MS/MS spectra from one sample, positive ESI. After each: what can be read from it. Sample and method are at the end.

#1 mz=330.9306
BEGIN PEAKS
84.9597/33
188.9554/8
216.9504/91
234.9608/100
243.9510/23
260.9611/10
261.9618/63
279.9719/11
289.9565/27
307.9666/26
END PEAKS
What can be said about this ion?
Likely inorganic or metal-containing ion. Estimated probability 0.80. Eluted at 0.6 min.

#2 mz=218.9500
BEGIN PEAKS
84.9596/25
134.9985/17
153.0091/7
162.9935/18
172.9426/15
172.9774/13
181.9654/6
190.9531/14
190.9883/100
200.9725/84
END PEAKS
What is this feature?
Likely inorganic or metal-containing ion. Estimated probability 0.80. Eluted at 0.6 min.

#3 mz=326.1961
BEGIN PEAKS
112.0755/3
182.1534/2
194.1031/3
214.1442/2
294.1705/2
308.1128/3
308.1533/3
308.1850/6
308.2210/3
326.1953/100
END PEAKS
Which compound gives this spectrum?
Tentative composition C17H28NO5+. Another ion of the same compound would help confirm this. Estimated probability 0.84. Eluted at 0.7 min.
Assigned peaks: 112.0755 C6H10NO+ | 182.1534 C11H20NO+ | 214.1442 C11H20NO3+ | 308.1850 C17H26NO4+ | 326.1953 precursor
